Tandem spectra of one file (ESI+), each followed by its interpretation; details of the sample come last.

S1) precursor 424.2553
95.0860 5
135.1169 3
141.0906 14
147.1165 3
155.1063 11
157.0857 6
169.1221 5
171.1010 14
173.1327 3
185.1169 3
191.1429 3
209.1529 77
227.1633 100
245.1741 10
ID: Formula candidates: C19H38NO9+ (score 0.62, explains 100%). The first would be C19H34O9 as [M+NH4]+. If C19H38NO9+: peaks explained: 245.1741 C13H25O4+, 227.1633 C13H23O3+, 209.1529 C13H21O2+, 171.1010 C9H15O3+, 169.1221 C10H17O2+, 157.0857 C8H13O3+, 155.1063 C9H15O2+, 141.0906 C8H13O2+, 95.0860 C7H11+. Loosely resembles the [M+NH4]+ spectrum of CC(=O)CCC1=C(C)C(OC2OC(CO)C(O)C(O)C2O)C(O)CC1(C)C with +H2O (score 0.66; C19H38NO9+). Elutes at 2290 s.

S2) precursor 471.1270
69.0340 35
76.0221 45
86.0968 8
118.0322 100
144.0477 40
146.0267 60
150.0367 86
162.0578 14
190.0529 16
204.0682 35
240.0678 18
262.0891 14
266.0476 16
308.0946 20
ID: Ion C20H27N2O7S2+, likely [M+H]+ of C20H26N2O7S2; structure open. Elutes at 2290 s.
Annotated peaks: 69.0340 = C4H5O+ | 76.0221 = C2H6NS+ | 86.0968 = C5H12N+ | 118.0322 = C4H8NOS+ | 144.0477 = C6H10NOS+ | 146.0267 = C5H8NO2S+ | 150.0367 = C8H8NS+ | 162.0578 = C6H12NO2S+ | 190.0529 = C7H12NO3S+ | 204.0682 = C8H14NO3S+ | 240.0678 = C11H14NO3S+ | 262.0891 = C14H16NO2S+ | 266.0476 = C12H12NO4S+ | 308.0946 = C15H18NO4S+

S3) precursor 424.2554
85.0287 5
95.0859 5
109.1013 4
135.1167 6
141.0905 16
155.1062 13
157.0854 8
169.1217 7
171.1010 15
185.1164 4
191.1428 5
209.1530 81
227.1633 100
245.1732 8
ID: Formula candidates: C19H38NO9+ (score 0.61, explains 100%). The first would be C19H34O9 as [M+NH4]+. If C19H38NO9+: assigned ions: 245.1732 C13H25O4+, 227.1633 C13H23O3+, 209.1530 C13H21O2+, 191.1428 C13H19O+, 171.1010 C9H15O3+, 169.1217 C10H17O2+, 157.0854 C8H13O3+, 155.1062 C9H15O2+, 141.0905 C8H13O2+, 135.1167 C10H15+, 95.0859 C7H11+, 85.0287 C4H5O2+. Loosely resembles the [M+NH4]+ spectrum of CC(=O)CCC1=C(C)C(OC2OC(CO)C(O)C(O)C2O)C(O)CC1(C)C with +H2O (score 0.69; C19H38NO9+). Elutes at 2292 s.

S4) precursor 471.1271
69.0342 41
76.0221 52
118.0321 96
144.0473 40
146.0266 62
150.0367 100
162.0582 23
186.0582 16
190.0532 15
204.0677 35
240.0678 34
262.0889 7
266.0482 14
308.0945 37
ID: Ion C20H27N2O7S2+, likely [M+H]+ of C20H26N2O7S2; structure open. Elutes at 2292 s.
Annotated peaks: 69.0342 = C4H5O+ | 76.0221 = C2H6NS+ | 118.0321 = C4H8NOS+ | 144.0473 = C6H10NOS+ | 146.0266 = C5H8NO2S+ | 150.0367 = C8H8NS+ | 162.0582 = C6H12NO2S+ | 186.0582 = C8H12NO2S+ | 190.0532 = C7H12NO3S+ | 240.0678 = C11H14NO3S+ | 262.0889 = C14H16NO2S+ | 266.0482 = C12H12NO4S+ | 308.0945 = C15H18NO4S+

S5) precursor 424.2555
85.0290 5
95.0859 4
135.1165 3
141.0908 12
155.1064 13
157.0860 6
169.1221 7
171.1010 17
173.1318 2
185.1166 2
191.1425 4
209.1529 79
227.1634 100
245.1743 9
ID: Formula candidates: C19H38NO9+ (score 0.57, explains 100%). The first would be C19H34O9 as [M+NH4]+. If C19H38NO9+: main product ions: 245.1743 C13H25O4+, 227.1634 C13H23O3+, 209.1529 C13H21O2+, 191.1425 C13H19O+, 171.1010 C9H15O3+, 169.1221 C10H17O2+, 157.0860 C8H13O3+, 155.1064 C9H15O2+, 141.0908 C8H13O2+, 95.0859 C7H11+, 85.0290 C4H5O2+. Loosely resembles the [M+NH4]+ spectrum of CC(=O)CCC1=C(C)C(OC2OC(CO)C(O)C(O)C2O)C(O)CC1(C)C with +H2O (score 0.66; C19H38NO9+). Elutes at 2293 s.

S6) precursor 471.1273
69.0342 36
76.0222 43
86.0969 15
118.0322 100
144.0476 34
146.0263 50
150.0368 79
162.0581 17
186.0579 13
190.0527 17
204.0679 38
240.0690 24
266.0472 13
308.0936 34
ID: Ion C20H27N2O7S2+, likely [M+H]+ of C20H26N2O7S2; structure open. Elutes at 2293 s.
Annotated peaks: 69.0342 = C4H5O+ | 76.0222 = C2H6NS+ | 86.0969 = C5H12N+ | 118.0322 = C4H8NOS+ | 144.0476 = C6H10NOS+ | 146.0263 = C5H8NO2S+ | 150.0368 = C8H8NS+ | 162.0581 = C6H12NO2S+ | 186.0579 = C8H12NO2S+ | 190.0527 = C7H12NO3S+ | 204.0679 = C8H14NO3S+ | 240.0690 = C11H14NO3S+ | 266.0472 = C12H12NO4S+ | 308.0936 = C15H18NO4S+

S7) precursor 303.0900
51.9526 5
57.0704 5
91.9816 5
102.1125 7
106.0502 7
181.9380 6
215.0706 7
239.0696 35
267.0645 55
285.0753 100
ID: Small ions: 106.0502 C3H8NO3+, 57.0704 C4H9+. Elutes at 2294 s.

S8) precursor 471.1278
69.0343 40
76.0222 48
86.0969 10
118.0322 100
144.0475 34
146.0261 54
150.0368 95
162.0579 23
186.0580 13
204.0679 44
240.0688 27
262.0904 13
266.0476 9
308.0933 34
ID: Ion C20H27N2O7S2+, likely [M+H]+ of C20H26N2O7S2; structure open. Elutes at 2295 s.
Annotated peaks: 69.0343 = C4H5O+ | 76.0222 = C2H6NS+ | 86.0969 = C5H12N+ | 118.0322 = C4H8NOS+ | 144.0475 = C6H10NOS+ | 146.0261 = C5H8NO2S+ | 150.0368 = C8H8NS+ | 162.0579 = C6H12NO2S+ | 186.0580 = C8H12NO2S+ | 240.0688 = C11H14NO3S+ | 266.0476 = C12H12NO4S+ | 308.0933 = C15H18NO4S+

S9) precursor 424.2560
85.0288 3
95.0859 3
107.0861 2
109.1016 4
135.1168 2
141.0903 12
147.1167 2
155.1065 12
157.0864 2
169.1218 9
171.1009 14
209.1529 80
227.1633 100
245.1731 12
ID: Small ions: 155.1065 C9H15O2+. Formula candidates: C19H38NO9+ (score 0.29, explains 91%). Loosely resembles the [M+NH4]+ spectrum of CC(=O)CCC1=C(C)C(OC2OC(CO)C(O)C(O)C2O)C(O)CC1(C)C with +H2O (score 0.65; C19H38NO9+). Elutes at 2295 s.

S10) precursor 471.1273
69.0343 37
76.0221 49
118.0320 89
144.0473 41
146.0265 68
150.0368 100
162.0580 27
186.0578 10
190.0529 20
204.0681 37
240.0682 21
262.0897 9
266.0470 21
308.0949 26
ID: Ion C20H27N2O7S2+, likely [M+H]+ of C20H26N2O7S2; structure open. Elutes at 2296 s.
Annotated peaks: 69.0343 = C4H5O+ | 76.0221 = C2H6NS+ | 118.0320 = C4H8NOS+ | 144.0473 = C6H10NOS+ | 146.0265 = C5H8NO2S+ | 150.0368 = C8H8NS+ | 162.0580 = C6H12NO2S+ | 186.0578 = C8H12NO2S+ | 190.0529 = C7H12NO3S+ | 204.0681 = C8H14NO3S+ | 240.0682 = C11H14NO3S+ | 262.0897 = C14H16NO2S+ | 266.0470 = C12H12NO4S+ | 308.0949 = C15H18NO4S+

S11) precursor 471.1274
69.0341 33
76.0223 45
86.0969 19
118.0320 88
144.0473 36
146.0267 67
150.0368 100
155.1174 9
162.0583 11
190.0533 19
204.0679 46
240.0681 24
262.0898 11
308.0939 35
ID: Ion C20H27N2O7S2+, likely [M+H]+ of C20H26N2O7S2; structure open. Elutes at 2298 s.
Annotated peaks: 69.0341 = C4H5O+ | 76.0223 = C2H6NS+ | 86.0969 = C5H12N+ | 118.0320 = C4H8NOS+ | 144.0473 = C6H10NOS+ | 146.0267 = C5H8NO2S+ | 150.0368 = C8H8NS+ | 155.1174 = C8H15N2O+ | 162.0583 = C6H12NO2S+ | 190.0533 = C7H12NO3S+ | 240.0681 = C11H14NO3S+ | 262.0898 = C14H16NO2S+ | 308.0939 = C15H18NO4S+

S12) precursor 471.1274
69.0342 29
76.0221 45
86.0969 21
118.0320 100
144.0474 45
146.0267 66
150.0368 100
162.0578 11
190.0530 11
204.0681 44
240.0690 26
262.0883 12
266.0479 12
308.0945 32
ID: Ion C20H27N2O7S2+, likely [M+H]+ of C20H26N2O7S2; structure open. Elutes at 2300 s.
Annotated peaks: 69.0342 = C4H5O+ | 76.0221 = C2H6NS+ | 86.0969 = C5H12N+ | 118.0320 = C4H8NOS+ | 144.0474 = C6H10NOS+ | 146.0267 = C5H8NO2S+ | 150.0368 = C8H8NS+ | 162.0578 = C6H12NO2S+ | 190.0530 = C7H12NO3S+ | 204.0681 = C8H14NO3S+ | 240.0690 = C11H14NO3S+ | 262.0883 = C14H16NO2S+ | 266.0479 = C12H12NO4S+ | 308.0945 = C15H18NO4S+

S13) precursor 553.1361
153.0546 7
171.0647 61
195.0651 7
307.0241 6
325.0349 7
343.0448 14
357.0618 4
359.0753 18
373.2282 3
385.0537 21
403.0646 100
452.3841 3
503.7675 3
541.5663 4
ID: Small ions: 153.0546 C8H9O3+. Formula candidates: C28H25O12+ (score 0.36, explains 82%). Elutes at 2300 s.

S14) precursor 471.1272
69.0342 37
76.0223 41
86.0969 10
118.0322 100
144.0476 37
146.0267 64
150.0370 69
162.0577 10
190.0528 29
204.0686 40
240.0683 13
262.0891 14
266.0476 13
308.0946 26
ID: Ion C20H27N2O7S2+, likely [M+H]+ of C20H26N2O7S2; structure open. Elutes at 2301 s.
Annotated peaks: 69.0342 = C4H5O+ | 76.0223 = C2H6NS+ | 86.0969 = C5H12N+ | 118.0322 = C4H8NOS+ | 144.0476 = C6H10NOS+ | 146.0267 = C5H8NO2S+ | 150.0370 = C8H8NS+ | 162.0577 = C6H12NO2S+ | 190.0528 = C7H12NO3S+ | 204.0686 = C8H14NO3S+ | 240.0683 = C11H14NO3S+ | 262.0891 = C14H16NO2S+ | 266.0476 = C12H12NO4S+ | 308.0946 = C15H18NO4S+

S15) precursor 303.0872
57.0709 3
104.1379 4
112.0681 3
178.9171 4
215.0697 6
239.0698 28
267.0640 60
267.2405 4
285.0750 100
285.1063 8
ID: [M+H]+ of C16H14O6; best candidate, uncertain: Nanaomycin A, CC1OC(CC(=O)O)CC2=C1C(=O)c1c(O)cccc1C2=O. Elutes at 2302 s.
Annotated peaks: 215.0697 = C13H11O3+ (loss of C3H4O3) | 239.0698 = C15H11O3+ (loss of CH2O2 + H2O) | 267.0640 = C16H11O4+ (loss of 2 H2O) | 285.0750 = C16H13O5+ (loss of H2O)
Candidates for C16H14O6 [M+H]+, with the chance of each: Nanaomycin A, CC1OC(CC(=O)O)CC2=C1C(=O)c1c(O)cccc1C2=O, p=0.56 | O=C1C=CC23CC(O)(COC2=C1O)Cc1cc(O)c(O)cc13, p=0.03 | none of these, p=0.41

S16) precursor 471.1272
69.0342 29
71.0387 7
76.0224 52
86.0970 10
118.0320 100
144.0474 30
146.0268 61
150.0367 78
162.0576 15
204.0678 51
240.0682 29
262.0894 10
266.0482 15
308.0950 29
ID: Ion C20H27N2O7S2+, likely [M+H]+ of C20H26N2O7S2; structure open. Elutes at 2303 s.
Annotated peaks: 69.0342 = C4H5O+ | 76.0224 = C2H6NS+ | 86.0970 = C5H12N+ | 118.0320 = C4H8NOS+ | 144.0474 = C6H10NOS+ | 146.0268 = C5H8NO2S+ | 150.0367 = C8H8NS+ | 162.0576 = C6H12NO2S+ | 240.0682 = C11H14NO3S+ | 262.0894 = C14H16NO2S+ | 266.0482 = C12H12NO4S+ | 308.0950 = C15H18NO4S+

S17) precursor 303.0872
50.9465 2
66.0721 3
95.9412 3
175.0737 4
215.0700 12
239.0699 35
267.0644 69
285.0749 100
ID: [M+H]+ of C16H14O6; best candidate, uncertain: Nanaomycin A, CC1OC(CC(=O)O)CC2=C1C(=O)c1c(O)cccc1C2=O. Elutes at 2303 s.
Annotated peaks: 215.0700 = C13H11O3+ (loss of C3H4O3) | 239.0699 = C15H11O3+ (loss of CH2O2 + H2O) | 267.0644 = C16H11O4+ (loss of 2 H2O) | 285.0749 = C16H13O5+ (loss of H2O)
Candidates for C16H14O6 [M+H]+, with the chance of each: Nanaomycin A, CC1OC(CC(=O)O)CC2=C1C(=O)c1c(O)cccc1C2=O, p=0.56 | O=C1C=CC23CC(O)(COC2=C1O)Cc1cc(O)c(O)cc13, p=0.03 | none of these, p=0.41

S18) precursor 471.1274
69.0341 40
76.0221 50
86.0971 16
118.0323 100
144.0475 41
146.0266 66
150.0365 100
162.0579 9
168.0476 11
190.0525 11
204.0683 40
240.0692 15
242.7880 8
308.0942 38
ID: Ion C20H27N2O7S2+, likely [M+H]+ of C20H26N2O7S2; structure open. Elutes at 2304 s.
Annotated peaks: 69.0341 = C4H5O+ | 76.0221 = C2H6NS+ | 86.0971 = C5H12N+ | 118.0323 = C4H8NOS+ | 144.0475 = C6H10NOS+ | 146.0266 = C5H8NO2S+ | 150.0365 = C8H8NS+ | 162.0579 = C6H12NO2S+ | 168.0476 = C8H10NOS+ | 190.0525 = C7H12NO3S+ | 204.0683 = C8H14NO3S+ | 240.0692 = C11H14NO3S+ | 308.0942 = C15H18NO4S+

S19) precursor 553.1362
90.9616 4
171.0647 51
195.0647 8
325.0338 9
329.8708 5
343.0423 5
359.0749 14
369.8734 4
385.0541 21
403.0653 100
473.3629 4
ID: Formula candidates: C28H25O12+ (score 0.37, explains 80%); C25H29O12S+ (score 0.10, explains 80%). Elutes at 2304 s.

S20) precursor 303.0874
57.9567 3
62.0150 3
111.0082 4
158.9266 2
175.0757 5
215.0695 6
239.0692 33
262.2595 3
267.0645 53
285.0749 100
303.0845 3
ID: [M+H]+ of C16H14O6; best candidate, uncertain: Nanaomycin A, CC1OC(CC(=O)O)CC2=C1C(=O)c1c(O)cccc1C2=O. Elutes at 2305 s.
Annotated peaks: 175.0757 = C11H11O2+ | 215.0695 = C13H11O3+ (loss of C3H4O3) | 239.0692 = C15H11O3+ (loss of CH2O2 + H2O) | 267.0645 = C16H11O4+ (loss of 2 H2O) | 285.0749 = C16H13O5+ (loss of H2O) | 303.0845 = C16H15O6+ precursor
Candidates for C16H14O6 [M+H]+, with the chance of each: Nanaomycin A, CC1OC(CC(=O)O)CC2=C1C(=O)c1c(O)cccc1C2=O, p=0.56 | O=C1C=CC23CC(O)(COC2=C1O)Cc1cc(O)c(O)cc13, p=0.03 | none of these, p=0.41

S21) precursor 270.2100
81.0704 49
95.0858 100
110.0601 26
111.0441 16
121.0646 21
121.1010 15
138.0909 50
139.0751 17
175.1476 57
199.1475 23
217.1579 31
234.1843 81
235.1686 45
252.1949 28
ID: No annotation. Elutes at 2305 s.

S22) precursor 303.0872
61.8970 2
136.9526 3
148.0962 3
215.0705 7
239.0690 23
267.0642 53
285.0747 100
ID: [M+H]+ of C16H14O6; best candidate, uncertain: Nanaomycin A, CC1OC(CC(=O)O)CC2=C1C(=O)c1c(O)cccc1C2=O. Elutes at 2307 s.
Annotated peaks: 215.0705 = C13H11O3+ (loss of C3H4O3) | 239.0690 = C15H11O3+ (loss of CH2O2 + H2O) | 267.0642 = C16H11O4+ (loss of 2 H2O) | 285.0747 = C16H13O5+ (loss of H2O)
Candidates for C16H14O6 [M+H]+, with the chance of each: Nanaomycin A, CC1OC(CC(=O)O)CC2=C1C(=O)c1c(O)cccc1C2=O, p=0.56 | O=C1C=CC23CC(O)(COC2=C1O)Cc1cc(O)c(O)cc13, p=0.03 | none of these, p=0.41

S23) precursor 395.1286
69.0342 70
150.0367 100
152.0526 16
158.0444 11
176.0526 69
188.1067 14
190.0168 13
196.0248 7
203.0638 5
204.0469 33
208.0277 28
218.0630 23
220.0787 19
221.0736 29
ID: Small ions: 69.0342 C4H5O+. Formula candidates: C18H23N2O6S+ (score 0.11, explains 94%). Elutes at 2307 s.

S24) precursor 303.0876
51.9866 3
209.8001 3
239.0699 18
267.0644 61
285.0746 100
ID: [M+H]+ of C16H14O6; best candidate, uncertain: Nanaomycin A, CC1OC(CC(=O)O)CC2=C1C(=O)c1c(O)cccc1C2=O. Elutes at 2308 s.
Annotated peaks: 239.0699 = C15H11O3+ (loss of CH2O2 + H2O) | 267.0644 = C16H11O4+ (loss of 2 H2O) | 285.0746 = C16H13O5+ (loss of H2O)
Candidates for C16H14O6 [M+H]+, with the chance of each: Nanaomycin A, CC1OC(CC(=O)O)CC2=C1C(=O)c1c(O)cccc1C2=O, p=0.56 | O=C1C=CC23CC(O)(COC2=C1O)Cc1cc(O)c(O)cc13, p=0.03 | none of these, p=0.41

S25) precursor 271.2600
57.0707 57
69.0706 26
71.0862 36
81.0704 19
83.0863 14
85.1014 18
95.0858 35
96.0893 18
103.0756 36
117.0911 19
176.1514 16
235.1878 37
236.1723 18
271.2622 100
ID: Small ions: 71.0862 C5H11+, 69.0706 C5H9+, 57.0707 C4H9+. Elutes at 2309 s.

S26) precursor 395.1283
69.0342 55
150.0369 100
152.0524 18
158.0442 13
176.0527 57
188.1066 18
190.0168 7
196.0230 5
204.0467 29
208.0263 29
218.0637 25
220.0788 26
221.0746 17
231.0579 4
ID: Small ions: 69.0342 C4H5O+. Formula candidates: C18H23N2O6S+ (score 0.25, explains 95%). Elutes at 2309 s.

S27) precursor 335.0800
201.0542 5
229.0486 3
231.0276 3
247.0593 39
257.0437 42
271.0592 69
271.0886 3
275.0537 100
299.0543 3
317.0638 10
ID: Reads as metal adduct ion. Elutes at 2309 s.

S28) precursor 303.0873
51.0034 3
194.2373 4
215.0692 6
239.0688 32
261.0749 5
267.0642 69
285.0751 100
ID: [M+H]+ of C16H14O6; best candidate, uncertain: Nanaomycin A, CC1OC(CC(=O)O)CC2=C1C(=O)c1c(O)cccc1C2=O. Elutes at 2309 s.
Annotated peaks: 215.0692 = C13H11O3+ (loss of C3H4O3) | 239.0688 = C15H11O3+ (loss of CH2O2 + H2O) | 261.0749 = C14H13O5+ (loss of C2H2O) | 267.0642 = C16H11O4+ (loss of 2 H2O) | 285.0751 = C16H13O5+ (loss of H2O)
Candidates for C16H14O6 [M+H]+, with the chance of each: Nanaomycin A, CC1OC(CC(=O)O)CC2=C1C(=O)c1c(O)cccc1C2=O, p=0.56 | O=C1C=CC23CC(O)(COC2=C1O)Cc1cc(O)c(O)cc13, p=0.03 | none of these, p=0.41

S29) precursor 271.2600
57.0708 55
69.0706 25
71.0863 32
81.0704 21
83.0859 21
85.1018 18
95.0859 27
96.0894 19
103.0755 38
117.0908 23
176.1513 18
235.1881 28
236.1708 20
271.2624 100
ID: Small ions: 71.0863 C5H11+, 69.0706 C5H9+. Elutes at 2310 s.

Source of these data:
Sample origin: Streptomyces coelicolor
MS platform: Diones UltiMate 3000
Preparation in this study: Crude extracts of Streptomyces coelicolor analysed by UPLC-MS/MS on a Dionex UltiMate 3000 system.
Study: Streptomyces data August 2019
MassIVE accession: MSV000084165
